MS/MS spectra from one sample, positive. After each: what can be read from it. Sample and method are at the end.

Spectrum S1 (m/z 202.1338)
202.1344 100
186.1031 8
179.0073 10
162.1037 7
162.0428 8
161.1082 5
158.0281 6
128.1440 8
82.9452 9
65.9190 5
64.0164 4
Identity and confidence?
Best ion formula, uncertain: C12H16N3+. This scan alone may not settle the call. Elutes at 7.5 min.

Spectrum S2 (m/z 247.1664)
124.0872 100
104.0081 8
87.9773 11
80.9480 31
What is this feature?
Best ion formula, uncertain: C12H19N6+. This scan alone may not settle the call. (p = 0.90). Elutes at 7.4 min.
Peak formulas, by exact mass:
  124.0872 C6H10N3+

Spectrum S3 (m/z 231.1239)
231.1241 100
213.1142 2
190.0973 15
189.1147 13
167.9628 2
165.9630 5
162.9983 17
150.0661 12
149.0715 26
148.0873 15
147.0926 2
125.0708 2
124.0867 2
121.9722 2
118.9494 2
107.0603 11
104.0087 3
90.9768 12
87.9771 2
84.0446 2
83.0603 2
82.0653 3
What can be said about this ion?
Ion formula C12H15N4O+; adduct and structure open. This scan alone may not settle the call. (p = 0.96). Elutes at 7.4 min.
Peak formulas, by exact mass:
  82.0653 C5H8N+
  83.0603 C4H7N2+
  84.0446 C4H6NO+
  107.0603 C6H7N2+
  124.0867 C6H10N3+
  125.0708 C6H9N2O+
  147.0926 C9H11N2+ (loss of C3H4N2O)
  148.0873 C8H10N3+ (loss of C4H5NO)
  149.0715 C8H9N2O+ (loss of C4H6N2)
  150.0661 C7H8N3O+ (loss of C5H7N)
  190.0973 C10H12N3O+ (loss of C2H3N)
  213.1142 C12H13N4+ (loss of H2O)
  231.1241 C12H15N4O+ (precursor)

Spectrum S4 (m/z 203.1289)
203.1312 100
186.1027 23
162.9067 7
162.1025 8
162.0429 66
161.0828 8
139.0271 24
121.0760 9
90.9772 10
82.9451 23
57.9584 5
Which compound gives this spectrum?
Precursor loses NH3 to 186.1027, C3H6 to 161.0828. By mass alone: 162.1025 C9H12N3+, 121.0760 C7H9N2+. Formula: undetermined. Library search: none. Elutes at 7.6 min.

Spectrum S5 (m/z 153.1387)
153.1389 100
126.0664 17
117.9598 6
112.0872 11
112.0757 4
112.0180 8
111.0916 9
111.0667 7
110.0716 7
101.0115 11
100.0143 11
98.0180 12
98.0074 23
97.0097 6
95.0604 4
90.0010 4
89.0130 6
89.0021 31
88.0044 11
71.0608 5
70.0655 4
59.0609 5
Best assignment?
Best ion formula, uncertain: C9H17N2+. This scan alone may not settle the call. Elutes at 7.4 min.

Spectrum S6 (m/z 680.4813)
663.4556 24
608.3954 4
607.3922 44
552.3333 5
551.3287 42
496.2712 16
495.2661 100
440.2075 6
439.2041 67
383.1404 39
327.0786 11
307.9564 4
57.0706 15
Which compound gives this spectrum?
Likely Tris(2,4-di-tert-butylphenyl)phosphate, CC(C)(C)c1ccc(OP(=O)(Oc2ccc(C(C)(C)C)cc2C(C)(C)C)Oc2ccc(C(C)(C)C)cc2C(C)(C)C)c(C(C)(C)C)c1 (C42H63O4P, [M+NH4]+). (p = 0.86). Elutes at 7.5 min.
Peak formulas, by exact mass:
  57.0706 C4H9+
  327.0786 C18H16O4P+
  383.1404 C22H24O4P+
  439.2041 C26H32O4P+
  495.2661 C30H40O4P+
  551.3287 C34H48O4P+
  607.3922 C38H56O4P+ (loss of C4H11N)
  663.4556 C42H64O4P+ (loss of NH3)
Ranked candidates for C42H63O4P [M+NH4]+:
  Tris(2,4-di-tert-butylphenyl)phosphate, CC(C)(C)c1ccc(OP(=O)(Oc2ccc(C(C)(C)C)cc2C(C)(C)C)Oc2ccc(C(C)(C)C)cc2C(C)(C)C)c(C(C)(C)C)c1 (86%)
  none of these (14%)

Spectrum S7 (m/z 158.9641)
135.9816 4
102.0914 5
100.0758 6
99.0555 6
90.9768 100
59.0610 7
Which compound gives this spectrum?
Formula: undetermined. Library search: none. Elutes at 7.6 min.

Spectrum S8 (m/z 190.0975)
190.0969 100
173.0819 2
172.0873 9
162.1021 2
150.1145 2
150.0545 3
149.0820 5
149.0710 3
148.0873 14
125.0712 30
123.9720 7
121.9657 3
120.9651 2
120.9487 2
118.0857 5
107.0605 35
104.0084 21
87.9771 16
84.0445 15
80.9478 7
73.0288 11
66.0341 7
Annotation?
Best ion formula, uncertain: C10H12N3O+. (p = 0.66). Elutes at 7.4 min.
Peak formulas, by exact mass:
  66.0341 C4H4N+
  84.0445 C4H6NO+
  107.0605 C6H7N2+ (loss of C4H5NO)
  125.0712 C6H9N2O+ (loss of C4H3N)
  148.0873 C8H10N3+ (loss of C2H2O)
  149.0710 C8H9N2O+ (loss of C2H3N)
  162.1021 C9H12N3+ (loss of CO)
  172.0873 C10H10N3+ (loss of H2O)
  190.0969 C10H12N3O+ (precursor)
Ranked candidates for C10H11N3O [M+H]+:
  Cc1cc(C)n2c(=O)cc(C)nc2n1 (in silico) (11%)
  none of these (89%)

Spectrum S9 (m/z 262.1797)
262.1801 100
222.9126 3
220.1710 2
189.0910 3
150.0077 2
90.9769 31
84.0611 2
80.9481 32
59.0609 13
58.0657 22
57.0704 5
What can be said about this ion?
Best ion formula, uncertain: C16H24NO2+. This scan alone may not settle the call. Elutes at 7.4 min.

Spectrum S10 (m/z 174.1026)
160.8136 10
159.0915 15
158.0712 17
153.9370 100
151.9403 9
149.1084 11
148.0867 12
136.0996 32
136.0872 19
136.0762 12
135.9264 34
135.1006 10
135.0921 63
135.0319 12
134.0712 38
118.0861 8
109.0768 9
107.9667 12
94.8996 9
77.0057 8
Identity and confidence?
Best ion formula, uncertain: C10H12N3+. This spectrum alone may not be enough to confirm it. Elutes at 7.6 min.

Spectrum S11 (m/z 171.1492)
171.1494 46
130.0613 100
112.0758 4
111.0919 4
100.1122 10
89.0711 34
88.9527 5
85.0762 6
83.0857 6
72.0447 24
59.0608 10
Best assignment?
Ion C9H19N2O+, likely [M+H]+ of C9H18N2O; structure open. Elutes at 7.6 min.

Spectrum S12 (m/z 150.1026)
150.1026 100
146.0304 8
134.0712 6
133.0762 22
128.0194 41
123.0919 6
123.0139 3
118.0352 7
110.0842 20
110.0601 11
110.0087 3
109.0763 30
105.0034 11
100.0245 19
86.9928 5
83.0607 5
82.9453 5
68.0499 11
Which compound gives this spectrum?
Ion formula C8H12N3+; adduct and structure open. Elutes at 7.4 min.

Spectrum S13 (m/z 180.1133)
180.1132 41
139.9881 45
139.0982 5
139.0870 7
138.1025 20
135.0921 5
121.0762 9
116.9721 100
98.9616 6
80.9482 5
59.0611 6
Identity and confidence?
Ion C9H14N3O+, likely [M+H]+ of C9H13N3O; structure open. Much of the strong signal is not assigned to this ion. Elutes at 7.5 min.

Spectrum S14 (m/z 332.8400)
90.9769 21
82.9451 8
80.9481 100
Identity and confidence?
Reads as inorganic or metal-containing ion. This scan alone may not settle the call. (p = 0.76). Elutes at 7.6 min.

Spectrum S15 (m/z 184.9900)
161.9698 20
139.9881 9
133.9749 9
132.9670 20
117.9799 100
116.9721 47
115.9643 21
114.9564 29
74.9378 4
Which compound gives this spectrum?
Reads as inorganic or metal-containing ion. (p = 0.80). Elutes at 7.5 min.

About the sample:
Source given for the study: environmental samples
MS platform: Q Exactive
Preparation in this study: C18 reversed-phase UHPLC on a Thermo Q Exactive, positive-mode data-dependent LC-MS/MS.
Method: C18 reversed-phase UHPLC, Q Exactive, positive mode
Study: EMP 500 Metabolomics
MassIVE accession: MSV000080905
